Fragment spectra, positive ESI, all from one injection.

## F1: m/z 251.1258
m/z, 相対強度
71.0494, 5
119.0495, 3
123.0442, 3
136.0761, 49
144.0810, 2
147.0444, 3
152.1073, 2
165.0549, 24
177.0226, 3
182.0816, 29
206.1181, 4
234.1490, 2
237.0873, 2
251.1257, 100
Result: Tentative composition C12H20NaO4+. A better scan would help confirm this. Elutes at 154 s.

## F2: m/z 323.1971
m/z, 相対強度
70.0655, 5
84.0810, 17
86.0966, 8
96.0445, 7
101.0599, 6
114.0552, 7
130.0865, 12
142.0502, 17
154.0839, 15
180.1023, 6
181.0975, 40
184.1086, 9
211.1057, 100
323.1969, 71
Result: Tentative composition C17H27N2O4+. This spectrum alone may not be enough to confirm it. Elutes at 154 s.

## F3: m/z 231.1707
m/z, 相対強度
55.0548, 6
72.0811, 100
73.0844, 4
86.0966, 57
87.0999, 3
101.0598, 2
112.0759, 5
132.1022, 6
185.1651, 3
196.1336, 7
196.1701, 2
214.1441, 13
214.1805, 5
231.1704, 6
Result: Likely formula C11H22N2O3 ([M+H]+, ion C11H23N2O3+). Class: Carboxylic acids and derivatives. Elutes at 154 s.
Fragment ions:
55.0548: C4H7+
72.0811: C4H10N+
86.0966: C5H12N+
112.0759: C6H10NO+
132.1022: C6H14NO2+
196.1336: C11H18NO2+
214.1441: C11H20NO3+
231.1704: C11H23N2O3+ precursor
Candidates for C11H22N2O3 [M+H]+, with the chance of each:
0.17 Valylleucine, CC(C)CC(NC(=O)C(N)C(C)C)C(=O)O
0.11 ValylIsoleucine, CCC(C)C(NC(=O)C(N)C(C)C)C(=O)O
0.72 something else

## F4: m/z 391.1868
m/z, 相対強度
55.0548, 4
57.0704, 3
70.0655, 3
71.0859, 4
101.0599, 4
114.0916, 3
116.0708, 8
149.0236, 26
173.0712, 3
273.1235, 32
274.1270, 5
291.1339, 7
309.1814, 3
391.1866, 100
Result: Formula candidates: C20H27N2O6+ (92% of fragment height). Assuming C20H27N2O6+: peaks explained: 309.1814 C16H25N2O4+, 291.1339 C15H19N2O4+, 273.1235 C15H17N2O3+, 173.0712 C10H9N2O+, 149.0236 C8H5O3+, 116.0708 C5H10NO2+, 114.0916 C6H12NO+, 101.0599 C5H9O2+, 71.0859 C5H11+, 70.0655 C4H8N+, 57.0704 C4H9+, 55.0548 C4H7+. Elutes at 155 s.

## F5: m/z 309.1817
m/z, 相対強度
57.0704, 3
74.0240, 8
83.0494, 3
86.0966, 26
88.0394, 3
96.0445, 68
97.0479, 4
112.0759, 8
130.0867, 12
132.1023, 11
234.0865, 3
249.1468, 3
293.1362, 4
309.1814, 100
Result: Likely formula C16H24N2O4 ([M+H]+, ion C16H25N2O4+). A better scan would help confirm this. Elutes at 156 s.
Fragment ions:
57.0704: C4H9+
74.0240: C2H4NO2+
83.0494: C5H7O+
86.0966: C5H12N+
88.0394: C3H6NO2+
96.0445: C5H6NO+
112.0759: C6H10NO+
130.0867: C6H12NO2+
132.1023: C6H14NO2+
309.1814: C16H25N2O4+ precursor

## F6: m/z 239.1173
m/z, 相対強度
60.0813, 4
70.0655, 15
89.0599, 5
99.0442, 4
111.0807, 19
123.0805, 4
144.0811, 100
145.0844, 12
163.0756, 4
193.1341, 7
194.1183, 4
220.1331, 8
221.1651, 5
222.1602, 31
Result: Tentative composition C15H15N2O+. This spectrum alone may not be enough to confirm it. Elutes at 156 s.
Fragment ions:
70.0655: C4H8N+
111.0807: C7H11O+
144.0811: C10H10N+

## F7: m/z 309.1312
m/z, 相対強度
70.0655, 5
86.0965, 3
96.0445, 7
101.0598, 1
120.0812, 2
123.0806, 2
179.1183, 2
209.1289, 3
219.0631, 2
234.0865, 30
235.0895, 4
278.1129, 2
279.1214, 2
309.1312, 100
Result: Fragments with one fitting formula: 123.0806 C8H11O+, 120.0812 C8H10N+, 101.0598 C5H9O2+, 96.0445 C5H6NO+, 86.0965 C5H12N+, 70.0655 C4H8N+. Possible markers: 70.0655 (proline immonium). Elutes at 157 s.

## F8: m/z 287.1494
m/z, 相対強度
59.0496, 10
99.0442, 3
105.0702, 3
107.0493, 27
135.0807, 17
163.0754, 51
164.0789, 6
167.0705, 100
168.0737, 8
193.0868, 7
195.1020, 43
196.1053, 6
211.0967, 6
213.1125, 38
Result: Likely formula C14H22O6 ([M+H]+, ion C14H23O6+). Elutes at 158 s.
Fragment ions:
59.0496: C3H7O+
107.0493: C7H7O+
135.0807: C9H11O+
167.0705: C9H11O3+
193.0868: C11H13O3+
195.1020: C11H15O3+
211.0967: C11H15O4+
213.1125: C11H17O4+
Candidates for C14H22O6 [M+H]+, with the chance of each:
0.14 COc1cc(CCCO)cc(OC)c1OC(CO)CO
0.86 something else

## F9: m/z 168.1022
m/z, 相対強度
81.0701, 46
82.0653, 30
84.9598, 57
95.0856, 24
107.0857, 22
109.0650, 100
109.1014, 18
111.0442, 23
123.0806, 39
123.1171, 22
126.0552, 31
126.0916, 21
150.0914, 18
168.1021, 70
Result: Likely formula C9H13NO2 ([M+H]+, ion C9H14NO2+). Elutes at 158 s.
Fragment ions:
81.0701: C6H9+
82.0653: C5H8N+
95.0856: C7H11+
107.0857: C8H11+
109.0650: C7H9O+
109.1014: C8H13+
111.0442: C6H7O2+
123.0806: C8H11O+
126.0552: C6H8NO2+
126.0916: C7H12NO+
150.0914: C9H12NO+
168.1021: C9H14NO2+ precursor
Candidates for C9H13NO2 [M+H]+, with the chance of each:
0.42 Azaspirodecanedione, O=C1CC2(CCCC2)CC(=O)N1
0.58 something else

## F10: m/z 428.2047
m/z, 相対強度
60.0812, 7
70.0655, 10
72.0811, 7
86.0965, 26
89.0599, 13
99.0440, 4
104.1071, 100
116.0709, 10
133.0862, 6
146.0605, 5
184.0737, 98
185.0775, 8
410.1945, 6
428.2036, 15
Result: Probably LPC 9:1;O2, C17H34NO9P, as [M+H]+. Elutes at 159 s.
Fragment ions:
60.0812: C3H10N+
70.0655: C4H8N+
72.0811: C4H10N+
86.0965: C5H12N+
89.0599: C4H9O2+
99.0440: C5H7O2+
104.1071: C5H14NO+
116.0709: C5H10NO2+
133.0862: C6H13O3+
146.0605: C9H8NO+
184.0737: C5H15NO4P+
410.1945: C17H33NO8P+
428.2036: C17H35NO9P+ precursor

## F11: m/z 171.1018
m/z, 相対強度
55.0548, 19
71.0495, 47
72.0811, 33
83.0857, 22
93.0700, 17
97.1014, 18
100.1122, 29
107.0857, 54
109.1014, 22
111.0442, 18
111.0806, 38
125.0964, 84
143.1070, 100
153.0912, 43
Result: Neutral losses: H2O to 153.0912, CO to 143.1070, CH2O2 to 125.0964, CH2O2 + H2O to 107.0857. Fragments with one fitting formula: 143.1070 C8H15O2+, 125.0964 C8H13O+, 111.0806 C7H11O+, 111.0442 C6H7O2+, 109.1014 C8H13+, 107.0857 C8H11+, 97.1014 C7H13+, 93.0700 C7H9+, 83.0857 C6H11+, 71.0495 C4H7O+, 55.0548 C4H7+. Elutes at 159 s.

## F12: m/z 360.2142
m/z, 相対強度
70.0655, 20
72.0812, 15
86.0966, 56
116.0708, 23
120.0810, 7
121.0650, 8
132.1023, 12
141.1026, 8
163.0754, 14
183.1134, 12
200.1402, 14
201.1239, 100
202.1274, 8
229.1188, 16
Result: Likely formula C16H29N3O6 ([M+H]+, ion C16H30N3O6+). Class: Polypeptides. A better scan would help confirm this. Elutes at 160 s.
Fragment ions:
70.0655: C4H8N+
72.0812: C4H10N+
86.0966: C5H12N+
116.0708: C5H10NO2+
120.0810: C8H10N+
121.0650: C8H9O+
132.1023: C6H14NO2+
141.1026: C7H13N2O+
163.0754: C10H11O2+
183.1134: C9H15N2O2+
200.1402: C9H18N3O2+
201.1239: C9H17N2O3+
229.1188: C10H17N2O4+
Candidates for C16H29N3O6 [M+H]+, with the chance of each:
0.09 Asp-Ile-Ile, CCC(C)C(NC(=O)C(NC(=O)C(N)CC(=O)O)C(C)CC)C(=O)O
0.06 Asp-Leu-Ile, CCC(C)C(NC(=O)C(CC(C)C)NC(=O)C(N)CC(=O)O)C(=O)O
0.06 Asp-Leu-Leu, CC(C)CC(NC(=O)C(CC(C)C)NC(=O)C(N)CC(=O)O)C(=O)O
0.06 Asp-Ile-Leu, CCC(C)C(NC(=O)C(N)CC(=O)O)C(=O)NC(CC(C)C)C(=O)O
0.73 something else

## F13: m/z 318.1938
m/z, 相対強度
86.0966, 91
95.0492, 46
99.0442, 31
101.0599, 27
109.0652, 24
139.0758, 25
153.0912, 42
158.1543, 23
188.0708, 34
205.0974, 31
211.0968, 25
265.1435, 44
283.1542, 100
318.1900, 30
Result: Tentative composition C15H28NO6+. Elutes at 160 s.
Fragment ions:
95.0492: C6H7O+
99.0442: C5H7O2+
101.0599: C5H9O2+
109.0652: C7H9O+
139.0758: C8H11O2+
153.0912: C9H13O2+
158.1543: C9H20NO+
265.1435: C15H21O4+
283.1542: C15H23O5+
318.1900: C15H28NO6+ precursor

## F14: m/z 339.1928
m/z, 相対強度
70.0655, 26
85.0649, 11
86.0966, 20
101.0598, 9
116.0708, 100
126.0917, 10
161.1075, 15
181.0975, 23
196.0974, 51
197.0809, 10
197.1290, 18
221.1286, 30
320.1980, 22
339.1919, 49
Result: Tentative composition C17H27N2O5+. A better scan would help confirm this. Elutes at 160 s.
Fragment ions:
70.0655: C4H8N+
85.0649: C5H9O+
86.0966: C5H12N+
101.0598: C5H9O2+
116.0708: C5H10NO2+
126.0917: C7H12NO+
161.1075: C10H13N2+
181.0975: C9H13N2O2+
196.0974: C10H14NO3+
197.0809: C10H13O4+
197.1290: C10H17N2O2+
221.1286: C12H17N2O2+
339.1919: C17H27N2O5+ precursor

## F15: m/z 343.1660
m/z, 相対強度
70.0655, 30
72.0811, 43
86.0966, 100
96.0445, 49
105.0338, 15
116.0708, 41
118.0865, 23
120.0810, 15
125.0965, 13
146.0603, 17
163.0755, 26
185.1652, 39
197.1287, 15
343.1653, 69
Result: Likely formula C19H22N2O4 ([M+H]+, ion C19H23N2O4+). Class: Carboxylic acids and derivatives. A better scan would help confirm this. Elutes at 160 s.
Fragment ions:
70.0655: C4H8N+
72.0811: C4H10N+
86.0966: C5H12N+
96.0445: C5H6NO+
105.0338: C7H5O+
116.0708: C5H10NO2+
118.0865: C5H12NO2+
120.0810: C8H10N+
125.0965: C8H13O+
146.0603: C9H8NO+
163.0755: C10H11O2+
197.1287: C10H17N2O2+
343.1653: C19H23N2O4+ precursor

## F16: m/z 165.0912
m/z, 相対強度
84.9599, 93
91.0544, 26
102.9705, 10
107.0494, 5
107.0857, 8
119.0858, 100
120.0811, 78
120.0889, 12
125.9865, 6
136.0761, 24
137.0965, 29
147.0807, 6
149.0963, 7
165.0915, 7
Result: Neutral losses: CO to 137.0965, CH2O2 to 119.0858. Fragments with one fitting formula: 149.0963 C10H13O+, 137.0965 C9H13O+, 136.0761 C8H10NO+, 120.0811 C8H10N+, 119.0858 C9H11+, 107.0857 C8H11+, 107.0494 C7H7O+, 91.0544 C7H7+. Possible markers: 136.0761 (tyrosine immonium), 120.0811 (phenylalanine immonium), 91.0544 (benzyl or tropylium). Elutes at 161 s.

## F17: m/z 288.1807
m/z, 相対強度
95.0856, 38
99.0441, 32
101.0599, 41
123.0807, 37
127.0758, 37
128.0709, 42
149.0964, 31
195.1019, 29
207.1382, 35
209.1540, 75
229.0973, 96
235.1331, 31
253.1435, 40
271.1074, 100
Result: Tentative composition C14H26NO5+. Elutes at 162 s.
Fragment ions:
95.0856: C7H11+
99.0441: C5H7O2+
101.0599: C5H9O2+
123.0807: C8H11O+
127.0758: C7H11O2+
128.0709: C6H10NO2+
149.0964: C10H13O+
195.1019: C11H15O3+
207.1382: C13H19O2+
209.1540: C13H21O2+
235.1331: C14H19O3+
253.1435: C14H21O4+

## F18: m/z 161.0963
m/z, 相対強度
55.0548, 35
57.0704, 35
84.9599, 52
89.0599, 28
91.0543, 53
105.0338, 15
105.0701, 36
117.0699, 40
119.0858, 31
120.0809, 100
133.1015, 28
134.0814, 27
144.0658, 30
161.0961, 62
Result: Neutral losses: CO to 133.1015, C2H2O to 119.0858, C4H8 to 105.0338. Fragments with one fitting formula: 133.1015 C10H13+, 120.0809 C8H10N+, 119.0858 C9H11+, 117.0699 C9H9+, 105.0701 C8H9+, 91.0543 C7H7+, 55.0548 C4H7+. Possible markers: 120.0809 (phenylalanine immonium), 91.0543 (benzyl or tropylium). Elutes at 162 s.

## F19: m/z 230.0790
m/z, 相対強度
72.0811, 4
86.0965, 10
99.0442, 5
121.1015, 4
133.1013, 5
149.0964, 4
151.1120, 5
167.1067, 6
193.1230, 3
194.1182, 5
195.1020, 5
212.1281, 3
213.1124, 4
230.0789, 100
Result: Tentative composition C11H13NNaO3+. Elutes at 163 s.
Fragment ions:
72.0811: C4H10N+
99.0442: C5H7O2+
121.1015: C9H13+
133.1013: C10H13+
149.0964: C10H13O+
230.0789: C11H13NNaO3+ precursor

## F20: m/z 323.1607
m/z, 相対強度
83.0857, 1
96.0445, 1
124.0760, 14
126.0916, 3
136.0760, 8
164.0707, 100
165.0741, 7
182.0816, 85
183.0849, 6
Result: Tentative composition C16H23N2O5+. Elutes at 163 s.
Fragment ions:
124.0760: C7H10NO+
136.0760: C8H10NO+
164.0707: C9H10NO2+
182.0816: C9H12NO3+

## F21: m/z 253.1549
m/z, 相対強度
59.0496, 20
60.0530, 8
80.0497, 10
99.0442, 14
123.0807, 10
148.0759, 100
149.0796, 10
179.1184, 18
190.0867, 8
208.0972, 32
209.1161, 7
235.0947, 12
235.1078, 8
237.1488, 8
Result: Tentative composition C13H21N2O3+. Elutes at 164 s.
Fragment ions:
59.0496: C3H7O+
80.0497: C5H6N+
99.0442: C5H7O2+
123.0807: C8H11O+
148.0759: C9H10NO+
179.1184: C10H15N2O+
190.0867: C11H12NO2+
208.0972: C11H14NO3+

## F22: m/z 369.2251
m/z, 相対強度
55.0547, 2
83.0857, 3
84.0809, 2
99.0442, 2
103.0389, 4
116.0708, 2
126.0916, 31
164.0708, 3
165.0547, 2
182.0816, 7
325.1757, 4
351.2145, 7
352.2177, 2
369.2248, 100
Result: Tentative composition C18H34NaO6+. A better scan would help confirm this. Elutes at 165 s.

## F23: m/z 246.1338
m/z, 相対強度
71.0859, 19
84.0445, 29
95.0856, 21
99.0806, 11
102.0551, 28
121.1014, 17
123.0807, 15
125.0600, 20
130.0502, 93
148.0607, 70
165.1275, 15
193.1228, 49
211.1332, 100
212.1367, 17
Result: Composition C11H20NO5+; not identified further. Class: Carboxylic acids and derivatives. Elutes at 166 s.
Fragment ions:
71.0859: C5H11+
84.0445: C4H6NO+
95.0856: C7H11+
99.0806: C6H11O+
102.0551: C4H8NO2+
121.1014: C9H13+
123.0807: C8H11O+
125.0600: C7H9O2+
130.0502: C5H8NO3+
148.0607: C5H10NO4+

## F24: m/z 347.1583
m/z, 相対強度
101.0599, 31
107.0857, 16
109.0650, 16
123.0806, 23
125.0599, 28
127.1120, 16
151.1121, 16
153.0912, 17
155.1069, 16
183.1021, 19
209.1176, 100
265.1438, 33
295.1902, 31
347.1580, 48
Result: Tentative composition C16H24N2NaO5+. Another ion of the same compound would help confirm this. Elutes at 166 s.
Fragment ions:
101.0599: C5H9O2+
107.0857: C8H11+
109.0650: C7H9O+
123.0806: C8H11O+
125.0599: C7H9O2+
127.1120: C8H15O+
151.1121: C10H15O+
153.0912: C9H13O2+
155.1069: C9H15O2+
183.1021: C10H15O3+
209.1176: C12H17O3+
265.1438: C15H21O4+
347.1580: C16H24N2NaO5+ precursor

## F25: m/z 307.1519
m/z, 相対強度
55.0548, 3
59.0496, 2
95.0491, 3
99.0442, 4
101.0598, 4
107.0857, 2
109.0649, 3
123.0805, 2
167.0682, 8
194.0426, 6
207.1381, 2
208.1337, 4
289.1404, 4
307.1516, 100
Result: Neutral losses: H2O to 289.1404. Fragments with one fitting formula: 123.0805 C8H11O+, 109.0649 C7H9O+, 107.0857 C8H11+, 101.0598 C5H9O2+, 99.0442 C5H7O2+, 95.0491 C6H7O+, 59.0496 C3H7O+, 55.0548 C4H7+. Elutes at 168 s.

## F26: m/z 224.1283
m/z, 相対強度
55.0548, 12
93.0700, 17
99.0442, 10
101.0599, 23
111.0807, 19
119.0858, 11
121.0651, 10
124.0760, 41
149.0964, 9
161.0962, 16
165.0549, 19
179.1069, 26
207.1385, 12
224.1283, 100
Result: Tentative composition C12H18NO3+. Elutes at 168 s.
Fragment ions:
55.0548: C4H7+
93.0700: C7H9+
99.0442: C5H7O2+
101.0599: C5H9O2+
111.0807: C7H11O+
119.0858: C9H11+
121.0651: C8H9O+
124.0760: C7H10NO+
149.0964: C10H13O+
161.0962: C11H13O+
165.0549: C9H9O3+
179.1069: C11H15O2+
224.1283: C12H18NO3+ precursor

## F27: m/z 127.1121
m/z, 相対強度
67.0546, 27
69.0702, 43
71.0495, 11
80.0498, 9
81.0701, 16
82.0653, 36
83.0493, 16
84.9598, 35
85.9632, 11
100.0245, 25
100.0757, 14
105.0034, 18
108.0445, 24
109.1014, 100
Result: Likely formula C8H14O ([M+H]+, ion C8H15O+). Elutes at 170 s.
Fragment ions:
67.0546: C5H7+
69.0702: C5H9+
71.0495: C4H7O+
81.0701: C6H9+
83.0493: C5H7O+
109.1014: C8H13+
Candidates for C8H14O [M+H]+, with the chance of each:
0.16 sulcatone, CC(=O)CCC=C(C)C
0.16 5-Octen-2-one, CCC=CCCC(C)=O
0.05 5-Methyl-5-hepten-2-one, CC=C(C)CCC(C)=O
0.63 something else

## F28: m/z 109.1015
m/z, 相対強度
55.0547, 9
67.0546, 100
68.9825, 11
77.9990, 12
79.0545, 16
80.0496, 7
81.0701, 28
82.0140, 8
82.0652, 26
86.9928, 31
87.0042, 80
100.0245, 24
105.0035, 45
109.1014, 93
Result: Composition C8H13+; not identified further. A better scan would help confirm this. Elutes at 170 s.

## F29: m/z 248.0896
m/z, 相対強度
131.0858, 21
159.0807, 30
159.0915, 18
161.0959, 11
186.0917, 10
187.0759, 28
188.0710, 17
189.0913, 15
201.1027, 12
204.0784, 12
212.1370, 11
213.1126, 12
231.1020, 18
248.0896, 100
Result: Tentative composition C11H15NNaO4+. Elutes at 171 s.

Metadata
Species: Homo sapiens
Acquired on: Q Exactive
Study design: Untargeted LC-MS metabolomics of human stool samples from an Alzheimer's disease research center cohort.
Material: stool
Data set: U19 Stanford ADRC Samples
Tags: metabolomics, stool samples
